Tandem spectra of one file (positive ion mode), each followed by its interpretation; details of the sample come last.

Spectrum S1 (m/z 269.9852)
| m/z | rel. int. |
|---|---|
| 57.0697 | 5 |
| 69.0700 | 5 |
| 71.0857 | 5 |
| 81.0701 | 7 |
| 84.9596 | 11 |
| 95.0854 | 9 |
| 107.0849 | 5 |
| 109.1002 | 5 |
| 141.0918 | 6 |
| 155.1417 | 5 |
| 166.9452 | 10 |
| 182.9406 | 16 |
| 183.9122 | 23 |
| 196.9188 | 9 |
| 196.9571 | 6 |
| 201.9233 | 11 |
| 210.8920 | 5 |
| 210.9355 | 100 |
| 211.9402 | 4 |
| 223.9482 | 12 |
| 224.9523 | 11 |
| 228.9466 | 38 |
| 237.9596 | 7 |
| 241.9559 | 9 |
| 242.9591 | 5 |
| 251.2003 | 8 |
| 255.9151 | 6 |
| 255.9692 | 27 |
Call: Reads as inorganic or metal-containing ion. Estimated probability 0.80. Retention time: 849 s. Collision energy 32.

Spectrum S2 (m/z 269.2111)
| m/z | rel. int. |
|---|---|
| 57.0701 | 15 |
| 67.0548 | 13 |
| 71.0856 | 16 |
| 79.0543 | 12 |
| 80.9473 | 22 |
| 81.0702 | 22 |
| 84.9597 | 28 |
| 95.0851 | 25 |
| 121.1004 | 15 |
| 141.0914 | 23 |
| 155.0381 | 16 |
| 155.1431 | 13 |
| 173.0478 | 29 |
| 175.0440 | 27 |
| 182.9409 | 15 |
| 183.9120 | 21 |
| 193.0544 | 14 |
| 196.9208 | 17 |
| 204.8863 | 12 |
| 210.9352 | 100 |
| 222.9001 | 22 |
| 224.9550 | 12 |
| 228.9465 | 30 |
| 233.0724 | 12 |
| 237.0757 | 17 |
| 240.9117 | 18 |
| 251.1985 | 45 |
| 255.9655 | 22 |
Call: Composition C16H29O3+; not identified further. A better scan would help confirm this. Some main peaks are unassigned, so the spectrum may be mixed. The spectrum may be mixed. Retention time: 849 s. Collision energy 32.

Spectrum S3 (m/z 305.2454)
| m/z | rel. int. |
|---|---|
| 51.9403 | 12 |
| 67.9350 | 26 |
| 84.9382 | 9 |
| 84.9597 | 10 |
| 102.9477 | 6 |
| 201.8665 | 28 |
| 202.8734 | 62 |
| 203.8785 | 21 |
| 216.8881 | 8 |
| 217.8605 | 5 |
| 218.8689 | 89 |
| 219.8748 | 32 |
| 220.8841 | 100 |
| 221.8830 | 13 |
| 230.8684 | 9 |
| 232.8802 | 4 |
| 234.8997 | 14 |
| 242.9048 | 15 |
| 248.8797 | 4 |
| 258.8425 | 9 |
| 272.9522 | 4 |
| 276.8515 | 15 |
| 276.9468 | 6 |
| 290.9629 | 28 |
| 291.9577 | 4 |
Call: Composition C18H34NaO2+; not identified further. Another ion of the same compound would help confirm this. Some main peaks are unassigned, so the spectrum may be mixed. The spectrum may be mixed. Retention time: 849 s. Collision energy 32.

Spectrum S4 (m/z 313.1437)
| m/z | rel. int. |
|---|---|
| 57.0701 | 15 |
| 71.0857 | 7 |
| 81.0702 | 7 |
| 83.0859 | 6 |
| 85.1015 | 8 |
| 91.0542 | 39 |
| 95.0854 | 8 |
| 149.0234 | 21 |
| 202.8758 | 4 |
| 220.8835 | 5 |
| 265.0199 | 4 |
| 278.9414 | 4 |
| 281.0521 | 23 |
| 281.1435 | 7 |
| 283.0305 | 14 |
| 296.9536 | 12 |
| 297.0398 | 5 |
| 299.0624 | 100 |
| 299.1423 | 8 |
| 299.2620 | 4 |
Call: Fragments with one fitting formula: 95.0854 C7H11+, 91.0542 C7H7+, 85.1015 C6H13+, 83.0859 C6H11+, 81.0702 C6H9+, 71.0857 C5H11+, 57.0701 C4H9+. The spectrum may be mixed. Retention time: 849 s. Collision energy 32.

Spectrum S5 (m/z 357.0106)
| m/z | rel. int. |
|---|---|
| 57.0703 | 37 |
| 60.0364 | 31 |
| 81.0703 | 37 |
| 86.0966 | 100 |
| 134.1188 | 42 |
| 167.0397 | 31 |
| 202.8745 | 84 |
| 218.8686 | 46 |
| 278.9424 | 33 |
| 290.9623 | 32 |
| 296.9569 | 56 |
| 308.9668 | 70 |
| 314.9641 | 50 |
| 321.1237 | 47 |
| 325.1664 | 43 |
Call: Reads as inorganic or metal-containing ion. A better scan would help confirm this. Estimated probability 0.78. Retention time: 849 s. Collision energy 32.

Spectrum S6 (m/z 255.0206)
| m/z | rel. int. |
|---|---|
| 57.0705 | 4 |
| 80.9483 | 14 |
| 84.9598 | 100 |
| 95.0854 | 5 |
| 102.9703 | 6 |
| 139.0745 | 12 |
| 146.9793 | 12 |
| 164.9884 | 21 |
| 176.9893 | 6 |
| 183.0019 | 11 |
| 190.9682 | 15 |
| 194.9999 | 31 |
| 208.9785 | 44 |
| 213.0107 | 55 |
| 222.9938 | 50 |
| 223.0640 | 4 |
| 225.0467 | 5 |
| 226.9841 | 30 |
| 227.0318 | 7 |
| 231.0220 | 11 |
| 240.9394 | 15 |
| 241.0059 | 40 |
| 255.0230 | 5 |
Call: Reads as calcium adduct ion (CaC6H15O6S+). Estimated probability 0.57. The spectrum may be mixed. Retention time: 850 s. Collision energy 32.

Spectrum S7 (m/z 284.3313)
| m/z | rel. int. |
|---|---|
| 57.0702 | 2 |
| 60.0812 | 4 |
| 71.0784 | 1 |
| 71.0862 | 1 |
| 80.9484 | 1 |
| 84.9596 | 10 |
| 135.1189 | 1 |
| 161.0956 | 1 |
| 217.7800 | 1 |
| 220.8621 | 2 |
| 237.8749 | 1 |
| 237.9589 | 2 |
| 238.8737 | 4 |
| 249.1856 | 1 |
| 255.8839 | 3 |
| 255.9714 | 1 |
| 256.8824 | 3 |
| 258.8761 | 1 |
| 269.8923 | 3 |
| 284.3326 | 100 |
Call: Best ion formula, uncertain: C19H42N+. This spectrum alone may not be enough to confirm it. Retention time: 850 s. Collision energy 32.

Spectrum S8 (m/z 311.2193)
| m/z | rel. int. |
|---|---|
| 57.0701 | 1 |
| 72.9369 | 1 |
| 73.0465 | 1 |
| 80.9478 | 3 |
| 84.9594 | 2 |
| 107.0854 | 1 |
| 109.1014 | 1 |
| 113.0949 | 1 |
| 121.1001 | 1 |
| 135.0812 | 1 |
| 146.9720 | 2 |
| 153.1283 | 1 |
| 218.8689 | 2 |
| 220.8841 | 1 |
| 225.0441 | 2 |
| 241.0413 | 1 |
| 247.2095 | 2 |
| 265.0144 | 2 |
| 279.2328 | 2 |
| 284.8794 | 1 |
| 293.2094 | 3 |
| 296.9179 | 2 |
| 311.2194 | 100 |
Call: Best ion formula, uncertain: C16H32NaO4+. A better scan would help confirm this. Retention time: 850 s. Collision energy 32.

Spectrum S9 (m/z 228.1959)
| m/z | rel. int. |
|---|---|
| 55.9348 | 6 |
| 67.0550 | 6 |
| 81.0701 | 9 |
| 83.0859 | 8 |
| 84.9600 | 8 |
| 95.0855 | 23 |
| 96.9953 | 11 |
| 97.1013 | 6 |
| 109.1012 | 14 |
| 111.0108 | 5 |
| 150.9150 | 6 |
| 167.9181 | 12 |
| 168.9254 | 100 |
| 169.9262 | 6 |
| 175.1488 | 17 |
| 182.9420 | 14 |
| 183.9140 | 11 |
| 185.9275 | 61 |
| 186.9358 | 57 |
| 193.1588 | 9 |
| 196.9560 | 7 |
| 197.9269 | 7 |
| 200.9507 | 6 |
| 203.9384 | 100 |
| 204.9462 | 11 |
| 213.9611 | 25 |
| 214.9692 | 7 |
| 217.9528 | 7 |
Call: Best ion formula, uncertain: C13H26NO2+. This spectrum alone may not be enough to confirm it. Some main peaks are unassigned, so the spectrum may be mixed. The spectrum may be mixed. Retention time: 851 s. Collision energy 32.

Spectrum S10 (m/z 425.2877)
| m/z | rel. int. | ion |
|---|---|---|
| 80.9479 | 2 |  |
| 129.0536 | 1 |  |
| 171.0627 | 11 | C6H12NaO4+ |
| 173.0780 | 3 | C6H14NaO4+ |
| 365.2698 | 2 | C22H37O4+ |
| 425.2880 | 100 | C22H42NaO6+ (precursor) |
Call: Best ion formula, uncertain: C22H42NaO6+. Estimated probability 0.68. Retention time: 851 s. Collision energy 32.

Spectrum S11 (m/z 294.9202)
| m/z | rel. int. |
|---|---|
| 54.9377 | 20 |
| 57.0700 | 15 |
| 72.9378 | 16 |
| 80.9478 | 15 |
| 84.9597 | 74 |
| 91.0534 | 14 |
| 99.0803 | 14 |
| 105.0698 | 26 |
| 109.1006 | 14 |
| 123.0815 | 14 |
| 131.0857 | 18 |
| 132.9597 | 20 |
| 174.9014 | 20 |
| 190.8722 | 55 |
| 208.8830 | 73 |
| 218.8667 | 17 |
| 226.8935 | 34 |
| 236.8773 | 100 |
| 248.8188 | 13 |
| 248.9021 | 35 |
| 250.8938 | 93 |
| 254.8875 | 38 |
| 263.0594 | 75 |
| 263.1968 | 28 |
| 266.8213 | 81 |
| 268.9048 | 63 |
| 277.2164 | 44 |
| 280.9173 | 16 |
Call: Reads as inorganic or metal-containing ion. Estimated probability 0.80. The spectrum may be mixed. Retention time: 851 s. Collision energy 32.

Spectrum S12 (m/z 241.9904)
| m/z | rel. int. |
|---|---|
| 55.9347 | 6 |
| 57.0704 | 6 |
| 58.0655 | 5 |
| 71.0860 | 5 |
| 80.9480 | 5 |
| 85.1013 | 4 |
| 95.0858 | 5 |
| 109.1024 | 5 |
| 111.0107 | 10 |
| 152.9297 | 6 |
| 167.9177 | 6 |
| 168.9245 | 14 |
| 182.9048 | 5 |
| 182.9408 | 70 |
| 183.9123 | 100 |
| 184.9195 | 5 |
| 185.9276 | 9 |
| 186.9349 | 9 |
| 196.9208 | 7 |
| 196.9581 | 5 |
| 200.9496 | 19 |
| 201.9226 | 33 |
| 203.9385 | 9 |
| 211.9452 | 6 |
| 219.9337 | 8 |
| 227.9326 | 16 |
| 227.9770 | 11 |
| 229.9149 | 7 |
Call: Reads as inorganic or metal-containing ion. Estimated probability 0.80. Retention time: 852 s. Collision energy 32.

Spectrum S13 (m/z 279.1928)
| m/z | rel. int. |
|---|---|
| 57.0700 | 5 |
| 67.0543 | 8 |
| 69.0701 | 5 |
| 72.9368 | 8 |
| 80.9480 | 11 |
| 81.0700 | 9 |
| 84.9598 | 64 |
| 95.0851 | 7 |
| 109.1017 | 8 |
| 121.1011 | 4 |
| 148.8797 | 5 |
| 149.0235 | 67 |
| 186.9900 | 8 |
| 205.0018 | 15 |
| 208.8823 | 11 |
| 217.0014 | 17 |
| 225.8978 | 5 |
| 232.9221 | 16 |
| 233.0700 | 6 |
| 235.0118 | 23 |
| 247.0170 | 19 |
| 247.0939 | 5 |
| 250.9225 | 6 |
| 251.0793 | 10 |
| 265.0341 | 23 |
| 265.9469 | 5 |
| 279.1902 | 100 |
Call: Fragments with one fitting formula: 109.1017 C8H13+, 95.0851 C7H11+, 81.0700 C6H9+, 69.0701 C5H9+, 67.0543 C5H7+, 57.0700 C4H9+. Retention time: 852 s. Collision energy 32.

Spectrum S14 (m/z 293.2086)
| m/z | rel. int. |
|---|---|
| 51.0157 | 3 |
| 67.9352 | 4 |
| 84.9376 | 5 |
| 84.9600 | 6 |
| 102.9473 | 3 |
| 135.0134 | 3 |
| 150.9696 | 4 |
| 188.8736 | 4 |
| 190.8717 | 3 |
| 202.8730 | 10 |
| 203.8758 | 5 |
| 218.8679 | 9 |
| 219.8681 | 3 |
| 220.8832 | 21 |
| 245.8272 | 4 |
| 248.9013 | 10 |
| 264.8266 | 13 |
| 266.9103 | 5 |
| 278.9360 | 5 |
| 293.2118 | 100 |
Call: Reads as inorganic or metal-containing ion. Estimated probability 0.80. Retention time: 852 s. Collision energy 32.

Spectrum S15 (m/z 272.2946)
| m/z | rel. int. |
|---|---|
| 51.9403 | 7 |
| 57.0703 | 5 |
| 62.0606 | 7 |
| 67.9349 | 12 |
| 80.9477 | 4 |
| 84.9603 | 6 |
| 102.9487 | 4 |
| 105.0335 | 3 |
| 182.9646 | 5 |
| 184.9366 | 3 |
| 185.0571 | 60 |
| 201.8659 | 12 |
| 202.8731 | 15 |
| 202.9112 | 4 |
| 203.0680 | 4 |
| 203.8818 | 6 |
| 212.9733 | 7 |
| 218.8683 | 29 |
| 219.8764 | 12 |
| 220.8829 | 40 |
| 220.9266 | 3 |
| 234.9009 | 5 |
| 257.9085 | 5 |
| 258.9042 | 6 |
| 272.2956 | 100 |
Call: Best ion formula, uncertain: C17H38NO+. This spectrum alone may not be enough to confirm it. Some main peaks are unassigned, so the spectrum may be mixed. The spectrum may be mixed. Retention time: 852 s. Collision energy 32.

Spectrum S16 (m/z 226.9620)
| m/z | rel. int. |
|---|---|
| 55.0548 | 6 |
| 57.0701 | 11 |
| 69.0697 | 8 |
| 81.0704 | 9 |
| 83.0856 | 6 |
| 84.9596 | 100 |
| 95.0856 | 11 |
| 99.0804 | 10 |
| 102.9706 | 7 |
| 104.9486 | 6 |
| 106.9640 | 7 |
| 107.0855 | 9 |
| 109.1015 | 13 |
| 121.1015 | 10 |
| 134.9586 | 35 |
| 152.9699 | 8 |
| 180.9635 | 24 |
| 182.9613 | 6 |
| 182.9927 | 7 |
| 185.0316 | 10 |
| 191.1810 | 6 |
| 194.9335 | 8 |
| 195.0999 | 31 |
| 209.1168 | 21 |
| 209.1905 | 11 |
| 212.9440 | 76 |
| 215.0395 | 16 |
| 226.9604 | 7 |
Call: Not annotated. The spectrum may be mixed. Retention time: 852 s. Collision energy 32.

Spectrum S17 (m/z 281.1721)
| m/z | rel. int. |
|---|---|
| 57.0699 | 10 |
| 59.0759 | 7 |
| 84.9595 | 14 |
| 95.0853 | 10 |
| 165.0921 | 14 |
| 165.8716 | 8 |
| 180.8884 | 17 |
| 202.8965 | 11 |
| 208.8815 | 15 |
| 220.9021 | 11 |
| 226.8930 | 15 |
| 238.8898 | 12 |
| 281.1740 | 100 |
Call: Best ion formula, uncertain: C14H26NaO4+. A better scan would help confirm this. The spectrum may be mixed. Retention time: 852 s. Collision energy 32.

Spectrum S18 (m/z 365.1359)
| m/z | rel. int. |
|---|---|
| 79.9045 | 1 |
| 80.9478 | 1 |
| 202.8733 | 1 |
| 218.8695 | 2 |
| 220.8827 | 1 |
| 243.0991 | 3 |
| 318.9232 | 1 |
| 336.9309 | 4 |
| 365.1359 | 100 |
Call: Composition C20H22NaO5+; not identified further. Another ion of the same compound would help confirm this. Retention time: 853 s. Collision energy 32.

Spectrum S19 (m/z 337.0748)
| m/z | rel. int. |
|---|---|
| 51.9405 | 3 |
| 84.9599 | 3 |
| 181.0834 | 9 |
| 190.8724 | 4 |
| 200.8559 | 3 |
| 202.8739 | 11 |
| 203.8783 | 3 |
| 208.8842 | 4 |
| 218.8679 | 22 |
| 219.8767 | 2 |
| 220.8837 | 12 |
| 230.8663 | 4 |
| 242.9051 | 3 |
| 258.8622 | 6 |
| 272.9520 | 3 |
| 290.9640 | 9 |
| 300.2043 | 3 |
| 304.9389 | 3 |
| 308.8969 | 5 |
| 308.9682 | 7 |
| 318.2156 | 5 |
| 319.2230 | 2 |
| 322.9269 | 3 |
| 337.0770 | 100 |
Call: Reads as iron adduct ion (Fe2C9H27N3O3+). Estimated probability 0.53. The spectrum may be mixed. Retention time: 853 s. Collision energy 32.

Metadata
Instrument: Thermo Q Exactive HF-X Orbitrap
Run type: pooled QC
Sample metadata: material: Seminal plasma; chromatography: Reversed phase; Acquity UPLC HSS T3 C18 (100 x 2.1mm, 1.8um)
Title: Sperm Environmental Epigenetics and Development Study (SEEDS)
